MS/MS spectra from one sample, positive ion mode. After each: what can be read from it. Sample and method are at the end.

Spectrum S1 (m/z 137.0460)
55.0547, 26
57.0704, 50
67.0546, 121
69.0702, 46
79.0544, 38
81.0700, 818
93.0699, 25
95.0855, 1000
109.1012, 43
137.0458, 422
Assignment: Ion formula C5H5N4O+; adduct and structure open. Some main peaks are unassigned, so the spectrum may be mixed. Retention 3.3 min.

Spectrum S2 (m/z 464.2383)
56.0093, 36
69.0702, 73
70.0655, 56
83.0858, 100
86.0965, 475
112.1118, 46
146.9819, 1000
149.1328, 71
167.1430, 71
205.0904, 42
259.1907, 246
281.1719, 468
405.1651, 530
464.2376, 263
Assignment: Tentatively the lipid LPC 11:0;O (C19H40NO8P, [M+Na]+). (p = 0.77). Retention 3.4 min.
Annotated peaks: 69.0702: C5H9+ | 70.0655: C4H8N+ | 83.0858: C6H11+ | 86.0965: C5H12N+ | 112.1118: C7H14N+ | 146.9819: C2H5NaO4P+ | 149.1328: C11H17+ | 167.1430: C11H19O+ | 259.1907: C14H27O4+ | 281.1719: C14H26NaO4+ | 405.1651: C16H31NaO8P+ | 464.2376: precursor

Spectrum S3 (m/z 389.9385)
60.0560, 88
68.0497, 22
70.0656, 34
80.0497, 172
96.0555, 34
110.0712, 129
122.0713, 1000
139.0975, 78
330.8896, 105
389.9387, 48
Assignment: Fragments with one fitting formula: 139.0975 C6H11N4+, 122.0713 C6H8N3+, 110.0712 C5H8N3+, 80.0497 C5H6N+. Formula: undetermined. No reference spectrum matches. Retention 3.4 min.

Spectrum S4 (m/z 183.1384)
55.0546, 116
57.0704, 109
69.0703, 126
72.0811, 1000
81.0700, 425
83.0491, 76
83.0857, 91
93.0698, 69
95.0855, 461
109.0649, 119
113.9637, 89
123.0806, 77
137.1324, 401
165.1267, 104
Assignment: Ion C11H19O2+, likely [M+H]+ of C11H18O2; structure open. (p = 0.78). Retention 3.4 min.
Annotated peaks: 55.0546: C4H7+ | 57.0704: C4H9+ | 69.0703: C5H9+ | 81.0700: C6H9+ | 83.0491: C5H7O+ | 83.0857: C6H11+ | 93.0698: C7H9+ | 95.0855: C7H11+ | 109.0649: C7H9O+ | 123.0806: C8H11O+ | 137.1324: C10H17+ | 165.1267: C11H17O+

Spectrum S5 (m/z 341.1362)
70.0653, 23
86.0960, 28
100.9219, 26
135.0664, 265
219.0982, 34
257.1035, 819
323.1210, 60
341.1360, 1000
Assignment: Ion C16H17N6O3+, likely [M+H]+ of C16H16N6O3; structure open. (p = 0.74). Retention 3.4 min.
Chance of each structure for C16H16N6O3 [M+H]+: clathridimine, CN1C(=N)NC(=Nc2nc(Cc3ccc4c(c3)OCO4)cn2C)C1=O, p=14% | Cc1noc(CNc2ncc(Cc3ccc4c(c3)OCO4)c(N)n2)n1 (in silico), p=5% | other, p=81%
Annotated peaks: 135.0664: C6H7N4+ | 219.0982: C9H11N6O+ | 257.1035: C13H13N4O2+ | 341.1360: precursor

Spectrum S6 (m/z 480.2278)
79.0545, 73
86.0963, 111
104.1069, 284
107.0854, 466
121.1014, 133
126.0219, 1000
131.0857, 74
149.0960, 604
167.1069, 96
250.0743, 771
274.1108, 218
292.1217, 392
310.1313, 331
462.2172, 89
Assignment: Fragments with one fitting formula: 167.1069 C10H15O2+, 149.0960 C10H13O+, 131.0857 C10H11+, 107.0854 C8H11+, 104.1069 C5H14NO+, 86.0963 C5H12N+, 79.0545 C6H7+. Formula: undetermined. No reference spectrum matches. Retention 3.5 min.

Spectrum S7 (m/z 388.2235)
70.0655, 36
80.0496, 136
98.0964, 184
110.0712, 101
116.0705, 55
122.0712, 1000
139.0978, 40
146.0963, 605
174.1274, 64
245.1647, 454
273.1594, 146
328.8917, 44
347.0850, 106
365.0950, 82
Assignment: Fragments with one fitting formula: 174.1274 C12H16N+, 146.0963 C10H12N+, 122.0712 C6H8N3+, 116.0705 C5H10NO2+, 110.0712 C5H8N3+, 98.0964 C6H12N+, 80.0496 C5H6N+. Tentative formulas, best first: C21H30N3O4+, score 0.15. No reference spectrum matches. Retention 3.5 min.

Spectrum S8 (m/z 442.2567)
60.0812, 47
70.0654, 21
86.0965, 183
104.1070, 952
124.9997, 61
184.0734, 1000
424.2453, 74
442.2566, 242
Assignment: Tentatively the lipid LPC 11:0;O (C19H40NO8P, [M+H]+). (p = 0.62). Retention 3.5 min.
Annotated peaks: 60.0812: C3H10N+ | 86.0965: C5H12N+ | 104.1070: C5H14NO+ | 124.9997: C2H6O4P+ | 184.0734: C5H15NO4P+ | 424.2453: C19H39NO7P+ | 442.2566: precursor

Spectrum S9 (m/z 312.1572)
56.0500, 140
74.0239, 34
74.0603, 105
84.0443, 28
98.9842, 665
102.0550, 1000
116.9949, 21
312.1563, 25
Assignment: Fragments with one fitting formula: 102.0550 C4H8NO2+, 74.0603 C3H8NO+, 56.0500 C3H6N+. Tentative formulas, best first: C12H27NO6P+, score 0.10. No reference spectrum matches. Retention 3.5 min.

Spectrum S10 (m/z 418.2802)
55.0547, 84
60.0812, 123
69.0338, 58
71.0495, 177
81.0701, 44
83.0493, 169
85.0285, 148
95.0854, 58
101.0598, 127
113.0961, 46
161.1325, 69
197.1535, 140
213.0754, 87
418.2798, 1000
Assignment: Tentatively the lipid CAR 14:1;O3 (C21H39NO7, [M+H]+). (p = 0.50). Retention 3.5 min.
Annotated peaks: 55.0547: C4H7+ | 60.0812: C3H10N+ | 69.0338: C4H5O+ | 71.0495: C4H7O+ | 81.0701: C6H9+ | 83.0493: C5H7O+ | 85.0285: C4H5O2+ | 95.0854: C7H11+ | 101.0598: C5H9O2+ | 113.0961: C7H13O+ | 161.1325: C12H17+ | 197.1535: C12H21O2+ | 213.0754: C10H13O5+ | 418.2798: precursor

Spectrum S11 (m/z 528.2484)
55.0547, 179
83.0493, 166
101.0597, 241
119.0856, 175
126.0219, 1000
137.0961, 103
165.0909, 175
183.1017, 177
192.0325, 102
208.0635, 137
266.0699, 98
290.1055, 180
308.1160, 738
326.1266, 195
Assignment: Fragments with one fitting formula: 137.0961 C9H13O+, 119.0856 C9H11+, 101.0597 C5H9O2+, 83.0493 C5H7O+, 55.0547 C4H7+. Formula: undetermined. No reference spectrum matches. Retention 3.5 min.

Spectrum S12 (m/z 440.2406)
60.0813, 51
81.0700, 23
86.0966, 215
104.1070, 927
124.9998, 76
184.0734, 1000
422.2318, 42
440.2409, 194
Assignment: Tentatively the lipid PC 11:0 (C19H38NO8P, [M+H]+). (p = 0.95). Retention 3.5 min.
Annotated peaks: 60.0813: C3H10N+ | 86.0966: C5H12N+ | 104.1070: C5H14NO+ | 124.9998: C2H6O4P+ | 184.0734: C5H15NO4P+ | 422.2318: C19H37NO7P+ | 440.2409: precursor

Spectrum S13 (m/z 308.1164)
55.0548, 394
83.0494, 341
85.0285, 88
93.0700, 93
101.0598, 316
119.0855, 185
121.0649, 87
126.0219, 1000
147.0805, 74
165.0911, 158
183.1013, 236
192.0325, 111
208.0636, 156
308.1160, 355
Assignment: Best ion formula, uncertain: C12H22NO6S+. (p = 0.56). Retention 3.5 min.
Annotated peaks: 55.0548: C4H7+ | 83.0494: C5H7O+ | 85.0285: C4H5O2+ | 93.0700: C7H9+ | 101.0598: C5H9O2+ | 119.0855: C9H11+ | 121.0649: C8H9O+ | 126.0219: C2H8NO3S+ | 147.0805: C10H11O+ | 165.0911: C10H13O2+ | 183.1013: C10H15O3+ | 192.0325: C6H10NO4S+ | 208.0636: C7H14NO4S+ | 308.1160: precursor

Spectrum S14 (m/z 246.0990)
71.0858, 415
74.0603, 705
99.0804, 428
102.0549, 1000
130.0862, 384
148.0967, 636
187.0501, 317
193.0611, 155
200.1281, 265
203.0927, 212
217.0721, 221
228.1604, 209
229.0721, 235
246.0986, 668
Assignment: Ion C11H12N5O2+, likely [M+H]+ of C11H11N5O2; structure open. This scan alone may not settle the call. (p = 0.77). Retention 3.6 min.
Chance of each structure for C11H11N5O2 [M+H]+: N=C1NC(=O)C(=C2CCNC(=O)c3[nH]ccc32)N1, p=30% | NC1=NC(=C2CNC(=O)c3[nH]ccc3C2)C(=O)N1, p=4% | other, p=66%
Annotated peaks: 74.0603: C3H8NO+ | 102.0549: C4H8NO2+ | 187.0501: C10H7N2O2+ | 203.0927: C10H11N4O+ | 217.0721: C10H9N4O2+ | 229.0721: C11H9N4O2+ | 246.0986: precursor

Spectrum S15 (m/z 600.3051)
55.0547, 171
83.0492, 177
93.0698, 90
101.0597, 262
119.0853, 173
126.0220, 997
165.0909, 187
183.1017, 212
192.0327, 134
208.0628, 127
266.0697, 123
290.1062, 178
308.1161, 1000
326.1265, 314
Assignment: Tentative formulas, best first: C26H50NO12S+, score 0.78. Assuming C26H50NO12S+: fragments: 326.1265 C12H24NO7S+, 308.1161 C12H22NO6S+, 290.1062 C12H20NO5S+, 266.0697 C9H16NO6S+, 208.0628 C7H14NO4S+, 192.0327 C6H10NO4S+, 183.1017 C10H15O3+, 165.0909 C10H13O2+, 119.0853 C9H11+, 101.0597 C5H9O2+, 93.0698 C7H9+, 83.0492 C5H7O+, 55.0547 C4H7+. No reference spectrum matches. Retention 3.6 min.

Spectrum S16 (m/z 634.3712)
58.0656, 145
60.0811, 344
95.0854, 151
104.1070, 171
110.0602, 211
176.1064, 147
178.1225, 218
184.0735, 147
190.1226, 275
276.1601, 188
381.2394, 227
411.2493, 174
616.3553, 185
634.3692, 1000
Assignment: Fragments with one fitting formula: 110.0602 C6H8NO+, 104.1070 C5H14NO+, 95.0854 C7H11+, 60.0811 C3H10N+, 58.0656 C3H8N+. Formula: undetermined. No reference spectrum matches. Retention 3.7 min.

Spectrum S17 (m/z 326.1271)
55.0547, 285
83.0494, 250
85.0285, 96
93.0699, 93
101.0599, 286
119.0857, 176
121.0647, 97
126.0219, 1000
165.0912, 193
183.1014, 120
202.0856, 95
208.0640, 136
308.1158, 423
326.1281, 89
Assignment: Ion C12H24NO7S+, likely [M+H]+ of C12H23NO7S; structure open. Likely class: Fatty Acyls. (p = 0.86). Retention 3.7 min.
Annotated peaks: 55.0547: C4H7+ | 83.0494: C5H7O+ | 85.0285: C4H5O2+ | 93.0699: C7H9+ | 101.0599: C5H9O2+ | 119.0857: C9H11+ | 121.0647: C8H9O+ | 126.0219: C2H8NO3S+ | 165.0912: C10H13O2+ | 183.1014: C10H15O3+ | 208.0640: C7H14NO4S+ | 308.1158: C12H22NO6S+ | 326.1281: precursor

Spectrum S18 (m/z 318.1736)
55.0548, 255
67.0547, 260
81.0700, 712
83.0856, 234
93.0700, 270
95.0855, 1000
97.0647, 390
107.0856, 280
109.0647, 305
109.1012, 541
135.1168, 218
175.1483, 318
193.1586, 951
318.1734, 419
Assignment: Ion C15H28NO4S+, likely [M+H]+ of C15H27NO4S; structure open. (p = 0.84). Retention 3.7 min.
Annotated peaks: 55.0548: C4H7+ | 67.0547: C5H7+ | 81.0700: C6H9+ | 83.0856: C6H11+ | 93.0700: C7H9+ | 95.0855: C7H11+ | 97.0647: C6H9O+ | 107.0856: C8H11+ | 109.0647: C7H9O+ | 109.1012: C8H13+ | 175.1483: C13H19+ | 193.1586: C13H21O+ | 318.1734: precursor

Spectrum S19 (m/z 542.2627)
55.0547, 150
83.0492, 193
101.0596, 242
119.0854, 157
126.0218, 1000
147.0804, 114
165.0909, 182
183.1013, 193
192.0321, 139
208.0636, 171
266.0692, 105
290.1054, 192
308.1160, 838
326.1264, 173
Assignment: Fragments with one fitting formula: 119.0854 C9H11+, 101.0596 C5H9O2+, 83.0492 C5H7O+, 55.0547 C4H7+. Tentative formulas, best first: C23H44NO11S+, score 0.30. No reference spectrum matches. Retention 3.8 min.

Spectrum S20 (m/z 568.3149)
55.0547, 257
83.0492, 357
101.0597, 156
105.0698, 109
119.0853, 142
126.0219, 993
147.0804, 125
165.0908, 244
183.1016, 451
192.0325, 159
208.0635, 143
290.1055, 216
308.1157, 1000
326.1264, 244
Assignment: Tentative formulas, best first: C26H50NO10S+, score 0.75. Assuming C26H50NO10S+: peaks explained: 326.1264 C12H24NO7S+, 308.1157 C12H22NO6S+, 290.1055 C12H20NO5S+, 208.0635 C7H14NO4S+, 192.0325 C6H10NO4S+, 183.1016 C10H15O3+, 165.0908 C10H13O2+, 147.0804 C10H11O+, 126.0219 C2H8NO3S+, 119.0853 C9H11+, 105.0698 C8H9+, 101.0597 C5H9O2+, 83.0492 C5H7O+, 55.0547 C4H7+. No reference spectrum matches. Retention 3.8 min.

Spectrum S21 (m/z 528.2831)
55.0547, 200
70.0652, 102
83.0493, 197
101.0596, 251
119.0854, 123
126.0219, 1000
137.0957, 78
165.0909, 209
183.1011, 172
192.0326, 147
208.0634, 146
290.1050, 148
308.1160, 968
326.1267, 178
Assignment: Fragments with one fitting formula: 119.0854 C9H11+, 101.0596 C5H9O2+, 83.0493 C5H7O+, 70.0652 C4H8N+, 55.0547 C4H7+. Tentative formulas, best first: C23H46NO10S+, score 0.23. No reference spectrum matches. Retention 3.9 min.

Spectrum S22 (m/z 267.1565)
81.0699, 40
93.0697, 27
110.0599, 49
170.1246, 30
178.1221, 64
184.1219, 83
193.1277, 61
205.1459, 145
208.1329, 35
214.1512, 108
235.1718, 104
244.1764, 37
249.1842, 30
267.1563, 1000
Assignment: Fragments with one fitting formula: 81.0699 C6H9+. Formula: undetermined. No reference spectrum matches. Retention 3.9 min.

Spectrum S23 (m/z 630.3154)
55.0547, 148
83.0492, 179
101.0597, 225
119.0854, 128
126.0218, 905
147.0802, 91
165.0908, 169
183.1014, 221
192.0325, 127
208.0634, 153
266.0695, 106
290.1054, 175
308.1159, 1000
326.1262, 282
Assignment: Fragments with one fitting formula: 119.0854 C9H11+, 101.0597 C5H9O2+, 83.0492 C5H7O+, 55.0547 C4H7+. Formula: undetermined. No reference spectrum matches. Retention 3.9 min.

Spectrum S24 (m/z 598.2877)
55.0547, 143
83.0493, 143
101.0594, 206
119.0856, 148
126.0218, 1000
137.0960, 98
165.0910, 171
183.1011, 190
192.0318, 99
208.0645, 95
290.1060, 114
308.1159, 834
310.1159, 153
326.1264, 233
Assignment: Best ion formula, uncertain: C33H41N3NaO6+. Another ion of the same compound would help confirm this. (p = 0.62). Retention 3.9 min.
Annotated peaks: 55.0547: C4H7+ | 83.0493: C5H7O+ | 101.0594: C5H9O2+ | 119.0856: C9H11+ | 137.0960: C9H13O+ | 165.0910: C10H13O2+ | 183.1011: C10H15O3+ | 308.1159: C19H15N3Na+ | 310.1159: C15H17N3NaO3+ | 326.1264: C19H17N3NaO+

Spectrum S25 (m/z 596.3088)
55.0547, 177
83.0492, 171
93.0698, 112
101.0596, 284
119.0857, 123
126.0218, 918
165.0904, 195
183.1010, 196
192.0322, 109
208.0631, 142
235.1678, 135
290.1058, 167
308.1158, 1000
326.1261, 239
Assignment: Fragments with one fitting formula: 119.0857 C9H11+, 101.0596 C5H9O2+, 93.0698 C7H9+, 83.0492 C5H7O+, 55.0547 C4H7+. Tentative formulas, best first: C27H50NO11S+, score 0.32. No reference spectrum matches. Retention 3.9 min.

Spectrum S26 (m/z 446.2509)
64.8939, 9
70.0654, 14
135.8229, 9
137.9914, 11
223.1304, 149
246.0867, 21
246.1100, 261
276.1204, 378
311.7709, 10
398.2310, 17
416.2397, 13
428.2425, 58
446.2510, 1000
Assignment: Ion C23H37NNaO6+, likely [M+Na]+ of C23H37NO6; structure open. (p = 0.89). Retention 4.0 min.
Annotated peaks: 223.1304: C11H20NaO3+ | 246.1100: C12H17NNaO3+ | 276.1204: C13H19NNaO4+ | 398.2310: C22H33NNaO4+ | 446.2510: precursor

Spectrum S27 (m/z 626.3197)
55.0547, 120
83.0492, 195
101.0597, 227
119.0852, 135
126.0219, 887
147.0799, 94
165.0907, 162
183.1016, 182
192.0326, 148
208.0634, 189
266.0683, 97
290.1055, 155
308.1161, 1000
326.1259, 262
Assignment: Fragments with one fitting formula: 119.0852 C9H11+, 101.0597 C5H9O2+, 83.0492 C5H7O+, 55.0547 C4H7+. Formula: undetermined. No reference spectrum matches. Retention 4.0 min.

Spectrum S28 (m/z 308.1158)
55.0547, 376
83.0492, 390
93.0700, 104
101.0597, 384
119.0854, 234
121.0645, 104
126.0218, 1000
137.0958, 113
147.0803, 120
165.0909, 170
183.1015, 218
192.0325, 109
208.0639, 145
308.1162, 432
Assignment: Best ion formula, uncertain: C12H22NO6S+. (p = 0.56). Retention 4.0 min.
Annotated peaks: 55.0547: C4H7+ | 83.0492: C5H7O+ | 93.0700: C7H9+ | 101.0597: C5H9O2+ | 119.0854: C9H11+ | 121.0645: C8H9O+ | 126.0218: C2H8NO3S+ | 137.0958: C9H13O+ | 147.0803: C10H11O+ | 165.0909: C10H13O2+ | 183.1015: C10H15O3+ | 192.0325: C6H10NO4S+ | 208.0639: C7H14NO4S+ | 308.1162: precursor

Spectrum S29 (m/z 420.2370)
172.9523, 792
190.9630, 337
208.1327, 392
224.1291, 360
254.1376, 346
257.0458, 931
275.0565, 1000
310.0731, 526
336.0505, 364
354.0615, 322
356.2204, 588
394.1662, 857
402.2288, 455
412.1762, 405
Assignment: Best ion formula, uncertain: C23H34NO6+. Another ion of the same compound would help confirm this. Some main peaks are unassigned, so the spectrum may be mixed. Retention 4.0 min.

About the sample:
Source given for the study: environmental samples
Instrument: Q Exactive
Run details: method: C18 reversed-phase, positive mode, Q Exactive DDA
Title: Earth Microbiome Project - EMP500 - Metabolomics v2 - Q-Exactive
